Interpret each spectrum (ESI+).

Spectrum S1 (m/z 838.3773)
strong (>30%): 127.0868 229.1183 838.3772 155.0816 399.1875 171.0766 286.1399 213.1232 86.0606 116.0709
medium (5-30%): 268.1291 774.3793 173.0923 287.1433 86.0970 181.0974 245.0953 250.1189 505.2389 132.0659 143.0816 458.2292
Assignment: Fragments with one fitting formula: 173.0923 C7H13N2O3+, 171.0766 C7H11N2O3+, 155.0816 C7H11N2O2+, 143.0816 C6H11N2O2+, 132.0659 C5H10NO3+, 127.0868 C6H11N2O+, 116.0709 C5H10NO2+, 86.0970 C5H12N+, 86.0606 C4H8NO+. Formula: undetermined. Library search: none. tR 2.1 min.

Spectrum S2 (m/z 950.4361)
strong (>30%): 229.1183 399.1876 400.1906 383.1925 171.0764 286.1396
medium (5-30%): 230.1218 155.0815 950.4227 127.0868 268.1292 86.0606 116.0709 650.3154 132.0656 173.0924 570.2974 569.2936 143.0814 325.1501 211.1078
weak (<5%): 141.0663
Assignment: Fragments with one fitting formula: 173.0924 C7H13N2O3+, 171.0764 C7H11N2O3+, 143.0814 C6H11N2O2+, 132.0656 C5H10NO3+, 127.0868 C6H11N2O+, 116.0709 C5H10NO2+, 86.0606 C4H8NO+. Formula: undetermined. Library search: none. tR 2.1 min.

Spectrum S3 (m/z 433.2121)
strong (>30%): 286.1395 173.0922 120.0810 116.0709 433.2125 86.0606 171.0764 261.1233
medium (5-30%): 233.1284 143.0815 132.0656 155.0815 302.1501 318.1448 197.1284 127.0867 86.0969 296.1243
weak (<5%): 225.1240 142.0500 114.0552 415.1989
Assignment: Fragments with one fitting formula: 173.0922 C7H13N2O3+, 171.0764 C7H11N2O3+, 143.0815 C6H11N2O2+, 132.0656 C5H10NO3+, 127.0867 C6H11N2O+, 120.0810 C8H10N+, 116.0709 C5H10NO2+, 86.0969 C5H12N+, 86.0606 C4H8NO+. Tentative formulas, best first: C18H33N4O6S+ 0.41. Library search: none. tR 2.1 min.

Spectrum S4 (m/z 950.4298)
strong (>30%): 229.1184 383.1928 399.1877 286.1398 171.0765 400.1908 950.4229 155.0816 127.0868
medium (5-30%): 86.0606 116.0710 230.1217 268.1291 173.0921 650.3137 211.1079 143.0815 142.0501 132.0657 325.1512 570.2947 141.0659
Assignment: Fragments with one fitting formula: 173.0921 C7H13N2O3+, 171.0765 C7H11N2O3+, 155.0816 C7H11N2O2+, 143.0815 C6H11N2O2+, 142.0501 C6H8NO3+, 141.0659 C6H9N2O2+, 132.0657 C5H10NO3+, 127.0868 C6H11N2O+, 116.0710 C5H10NO2+, 86.0606 C4H8NO+. Formula: undetermined. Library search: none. tR 2.2 min.

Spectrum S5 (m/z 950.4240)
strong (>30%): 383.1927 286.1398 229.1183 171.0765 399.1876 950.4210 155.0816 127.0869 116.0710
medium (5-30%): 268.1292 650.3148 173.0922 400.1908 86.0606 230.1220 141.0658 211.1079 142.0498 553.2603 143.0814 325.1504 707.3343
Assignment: Fragments with one fitting formula: 173.0922 C7H13N2O3+, 171.0765 C7H11N2O3+, 155.0816 C7H11N2O2+, 143.0814 C6H11N2O2+, 142.0498 C6H8NO3+, 141.0658 C6H9N2O2+, 127.0869 C6H11N2O+, 116.0710 C5H10NO2+, 86.0606 C4H8NO+. Formula: undetermined. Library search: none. tR 2.2 min.

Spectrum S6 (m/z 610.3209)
strong (>30%): 229.1183 [C10H17N2O4+] 183.1493 [C10H19N2O+] 155.0815 [C7H11N2O2+]
medium (5-30%): 127.0868 [C6H11N2O+] 286.1397 [C12H20N3O5+] 212.1031 [C9H14N3O3+] 132.0657 [C5H10NO3+] 297.1921 610.3210 [precursor] 354.2136 382.2086 479.2618 [C22H35N6O6+] 269.1247 325.1870 496.2767 [C23H38N5O7+]
weak (<5%): 115.0870 86.0970 240.1340 451.2676 172.1082 337.1875
Assignment: Likely formula C27H43N7O9 ([M+H]+, ion C27H44N7O9+). tR 2.2 min.

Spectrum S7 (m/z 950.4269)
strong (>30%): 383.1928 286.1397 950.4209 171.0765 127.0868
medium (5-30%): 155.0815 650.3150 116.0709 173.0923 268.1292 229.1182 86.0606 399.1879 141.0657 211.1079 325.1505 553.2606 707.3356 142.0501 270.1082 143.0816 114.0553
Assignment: Fragments with one fitting formula: 173.0923 C7H13N2O3+, 171.0765 C7H11N2O3+, 143.0816 C6H11N2O2+, 142.0501 C6H8NO3+, 141.0657 C6H9N2O2+, 127.0868 C6H11N2O+, 116.0709 C5H10NO2+, 114.0553 C5H8NO2+, 86.0606 C4H8NO+. Formula: undetermined. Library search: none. tR 2.2 min.

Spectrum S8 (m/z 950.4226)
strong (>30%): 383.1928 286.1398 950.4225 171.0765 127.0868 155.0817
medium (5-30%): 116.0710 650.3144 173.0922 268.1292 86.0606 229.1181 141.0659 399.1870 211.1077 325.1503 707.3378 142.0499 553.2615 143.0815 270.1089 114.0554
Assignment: Fragments with one fitting formula: 173.0922 C7H13N2O3+, 171.0765 C7H11N2O3+, 155.0817 C7H11N2O2+, 143.0815 C6H11N2O2+, 142.0499 C6H8NO3+, 141.0659 C6H9N2O2+, 127.0868 C6H11N2O+, 116.0710 C5H10NO2+, 114.0554 C5H8NO2+, 86.0606 C4H8NO+. Formula: undetermined. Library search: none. tR 2.2 min.

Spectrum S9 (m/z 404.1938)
strong (>30%): 404.1931 [precursor] 245.1034 [C12H13N4O2+] 358.1874 [C18H24N5O3+ (loss of CH2O2)]
medium (5-30%): 273.0982 [C13H13N4O3+] 217.1085 [C11H13N4O+] 263.1139 [C12H15N4O3+] 221.1285 [C12H17N2O2+] 200.0820 [C11H10N3O+] 193.1337 [C11H17N2O+]
weak (<5%): 353.1366 110.0717 [C5H8N3+] 86.0970 [C5H12N+] 386.1814 [C19H24N5O4+ (loss of H2O)] 134.0713 [C7H8N3+] 81.0453 [C4H5N2+] 111.0557 [C5H7N2O+] 330.1921 268.0832 98.0605 120.0560 249.1234 116.0709
Assignment: Best ion formula, uncertain: C19H26N5O5+. tR 2.2 min.

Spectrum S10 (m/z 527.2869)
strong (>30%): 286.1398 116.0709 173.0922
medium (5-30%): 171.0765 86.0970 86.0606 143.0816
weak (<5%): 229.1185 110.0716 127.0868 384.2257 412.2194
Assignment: Fragments with one fitting formula: 173.0922 C7H13N2O3+, 171.0765 C7H11N2O3+, 143.0816 C6H11N2O2+, 116.0709 C5H10NO2+, 86.0970 C5H12N+, 86.0606 C4H8NO+. Tentative formulas, best first: C28H39N4O6+ 0.10. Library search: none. tR 2.3 min.

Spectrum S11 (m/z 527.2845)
strong (>30%): 286.1398 [C12H20N3O5+] 116.0709 [C5H10NO2+] 173.0922 [C7H13N2O3+] 171.0765 [C7H11N2O3+]
medium (5-30%): 86.0970 [C5H12N+] 86.0606 [C4H8NO+] 143.0816 [C6H11N2O2+]
weak (<5%): 527.2781 [precursor] 229.1184 384.2250 127.0868 412.2190 110.0717
Assignment: Best ion formula, uncertain: C23H39N6O8+. tR 2.3 min.

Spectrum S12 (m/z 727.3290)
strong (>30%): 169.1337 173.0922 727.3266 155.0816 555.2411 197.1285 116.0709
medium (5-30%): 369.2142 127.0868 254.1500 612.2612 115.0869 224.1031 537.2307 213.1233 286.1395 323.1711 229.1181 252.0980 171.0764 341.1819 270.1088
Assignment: Fragments with one fitting formula: 173.0922 C7H13N2O3+, 171.0764 C7H11N2O3+, 155.0816 C7H11N2O2+, 127.0868 C6H11N2O+, 116.0709 C5H10NO2+, 115.0869 C5H11N2O+. Formula: undetermined. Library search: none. tR 2.3 min.

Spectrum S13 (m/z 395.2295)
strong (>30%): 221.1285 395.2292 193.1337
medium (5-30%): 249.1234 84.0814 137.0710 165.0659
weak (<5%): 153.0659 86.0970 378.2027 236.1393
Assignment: Tentative formulas, best first: C19H31N4O5+ 0.81. Top candidate: [M+H]+ of C19H30N4O5. Under C19H31N4O5+: assigned ions: 249.1234 C13H17N2O3+, 221.1285 C12H17N2O2+, 193.1337 C11H17N2O+, 165.0659 C8H9N2O2+, 137.0710 C7H9N2O+, 84.0814 C5H10N+. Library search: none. tR 2.3 min.

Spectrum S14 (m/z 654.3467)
strong (>30%): 229.1184 [C10H17N2O4+] 183.1493 [C10H19N2O+] 155.0815 [C7H11N2O2+] 127.0868 [C6H11N2O+]
medium (5-30%): 654.3459 [precursor] 286.1397 [C12H20N3O5+] 132.0657 [C5H10NO3+] 256.1291 [C11H18N3O4+] 341.2184 408.2244 496.2769 [C23H38N5O7+] 426.2349 369.2133 240.1706 [C12H22N3O2+]
weak (<5%): 238.1185 [C11H16N3O3+] 523.2880 86.0970 [C5H12N+] 398.2399 268.1660 380.2294 159.0765 211.1443
Assignment: Likely formula C29H47N7O10 ([M+H]+, ion C29H48N7O10+). tR 2.3 min.

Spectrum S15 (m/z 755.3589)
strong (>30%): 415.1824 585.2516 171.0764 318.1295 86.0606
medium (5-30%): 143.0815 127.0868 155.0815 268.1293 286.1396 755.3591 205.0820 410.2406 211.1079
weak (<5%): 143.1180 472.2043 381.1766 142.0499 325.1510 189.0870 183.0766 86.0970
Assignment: Fragments with one fitting formula: 171.0764 C7H11N2O3+, 143.0815 C6H11N2O2+, 127.0868 C6H11N2O+, 86.0606 C4H8NO+. Formula: undetermined. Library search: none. tR 2.3 min.

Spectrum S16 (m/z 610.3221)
strong (>30%): 229.1183 [C10H17N2O4+] 610.3284 155.0815 [C7H11N2O2+] 183.1493 [C10H19N2O+]
medium (5-30%): 127.0867 [C6H11N2O+] 286.1398 [C12H20N3O5+] 212.1029 [C9H14N3O3+] 132.0657 [C5H10NO3+] 86.0970 [C5H12N+] 297.1920 354.2137 213.1234 [C10H17N2O3+] 382.2083 115.0868 [C5H11N2O+] 479.2616 [C22H35N6O6+] 116.0709 [C5H10NO2+] 383.1923 [C17H27N4O6+] 325.1868 173.0921 [C7H13N2O3+] 269.1249 [C11H17N4O4+] 86.0606 [C4H8NO+] 171.0762 [C7H11N2O3+]
Assignment: Likely formula C27H43N7O9 ([M+H]+, ion C27H44N7O9+). Class: Polypeptides. tR 2.3 min.

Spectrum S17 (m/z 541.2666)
strong (>30%): 136.0758 [C8H10NO+] 281.1497 [C14H21N2O4+]
medium (5-30%): 169.1336 [C9H17N2O+] 197.1286 [C10H17N2O2+] 426.1973 341.1820 [C15H25N4O5+] 173.0922 [C7H13N2O3+] 369.1750 [C19H29O5S+] 264.1230 [C14H18NO4+] 224.1029 [C10H14N3O3+] 116.0709 [C5H10NO2+] 261.1267 270.1083 [C11H16N3O5+]
weak (<5%): 235.1441 [C13H19N2O2+] 323.1713 [C15H23N4O4+] 252.0978 [C11H14N3O4+] 541.2591 121.0651 119.0494 115.0869 91.0547 398.2034
Assignment: Likely formula C25H40N4O7S ([M+H]+, ion C25H41N4O7S+). A better scan would help confirm this. tR 2.3 min.

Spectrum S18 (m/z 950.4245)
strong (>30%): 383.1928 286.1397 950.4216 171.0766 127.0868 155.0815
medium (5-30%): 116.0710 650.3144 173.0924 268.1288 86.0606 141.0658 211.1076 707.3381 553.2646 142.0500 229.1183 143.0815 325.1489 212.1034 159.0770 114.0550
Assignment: Fragments with one fitting formula: 173.0924 C7H13N2O3+, 171.0766 C7H11N2O3+, 143.0815 C6H11N2O2+, 142.0500 C6H8NO3+, 141.0658 C6H9N2O2+, 127.0868 C6H11N2O+, 116.0710 C5H10NO2+, 114.0550 C5H8NO2+, 86.0606 C4H8NO+. Formula: undetermined. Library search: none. tR 2.3 min.

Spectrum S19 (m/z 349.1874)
strong (>30%): 190.0975 [C10H12N3O+] 349.1868 [precursor]
medium (5-30%): 218.0926 [C11H12N3O2+] 166.1227 [C10H16NO+] 303.1816 [C16H23N4O2+ (loss of CH2O2)]
weak (<5%): 172.0869 194.1176 162.1026 156.0769 110.0601 331.1762 110.0714
Assignment: Best ion formula, uncertain: C17H25N4O4+. Class: Carboxylic acids and derivatives. tR 2.3 min.

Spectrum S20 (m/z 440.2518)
strong (>30%): 155.0816 [C7H11N2O2+] 127.0868 [C6H11N2O+] 173.0922 [C7H13N2O3+] 116.0709 [C5H10NO2+] 86.0970 [C5H12N+]
medium (5-30%): 440.2512 [precursor] 325.1871 [C15H25N4O4+] 268.1656 [C13H22N3O3+] 270.1449 [C12H20N3O4+] 240.1708 [C12H22N3O2+] 250.1550 [C13H20N3O2+] 183.1493 [C10H19N2O+] 297.1923 [C14H25N4O3+] 212.1030 [C9H14N3O3+]
weak (<5%): 286.1754 222.1604 211.1441 383.2295 143.1180 422.2401
Assignment: [M+H]+ of C20H33N5O6; a weak lead is CC(C)CC(NC(=O)C1CCCN1C(=O)CN)C(=O)NCC(=O)N1CCCC1C(=O)O or something close to it. Class: Polypeptides. tR 2.3 min.
Candidates for C20H33N5O6 [M+H]+, with the chance of each: CC(C)CC(NC(=O)C1CCCN1C(=O)CN)C(=O)NCC(=O)N1CCCC1C(=O)O 0.56; CCC(C)C(NC(=O)C1CCCN1C(=O)CN)C(=O)NCC(=O)N1CCCC1C(=O)O 0.14; other 0.30

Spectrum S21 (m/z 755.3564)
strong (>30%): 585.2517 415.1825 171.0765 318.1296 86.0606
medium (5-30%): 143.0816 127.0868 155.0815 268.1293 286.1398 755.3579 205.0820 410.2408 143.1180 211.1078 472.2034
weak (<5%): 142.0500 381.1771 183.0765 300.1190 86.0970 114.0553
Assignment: Tentative formulas, best first: C31H55N4O17+ 0.64. Top candidate: [M+H]+ of C31H54N4O17. Under C31H55N4O17+: fragments: 472.2034 C18H34NO13+, 286.1398 C12H20N3O5+, 268.1293 C12H18N3O4+, 211.1078 C10H15N2O3+, 205.0820 C7H13N2O5+, 171.0765 C7H11N2O3+, 155.0815 C7H11N2O2+, 143.1180 C7H15N2O+, 143.0816 C6H11N2O2+, 142.0500 C6H8NO3+, 127.0868 C6H11N2O+, 86.0606 C4H8NO+. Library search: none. tR 2.4 min.

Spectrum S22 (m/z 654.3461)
strong (>30%): 229.1183 [C10H17N2O4+] 183.1492 [C10H19N2O+] 155.0815 [C7H11N2O2+]
medium (5-30%): 127.0868 [C6H11N2O+] 654.3458 [precursor] 286.1398 [C12H20N3O5+] 132.0656 [C5H10NO3+] 341.2184 256.1292 [C11H18N3O4+] 408.2242 496.2765 [C23H38N5O7+] 426.2349 369.2132 238.1185 [C11H16N3O3+]
weak (<5%): 240.1704 [C12H22N3O2+] 523.2878 [C24H39N6O7+] 398.2395 86.0970 [C5H12N+] 268.1658 380.2290 505.2772 211.1440
Assignment: Likely formula C29H47N7O10 ([M+H]+, ion C29H48N7O10+). tR 2.4 min.

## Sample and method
Sample origin: Alteromonas
Instrument: Q Exactive
Medium: iron-supplemented medium
Extract: PPL SPE, not acidified
Genotype: wild type
Method: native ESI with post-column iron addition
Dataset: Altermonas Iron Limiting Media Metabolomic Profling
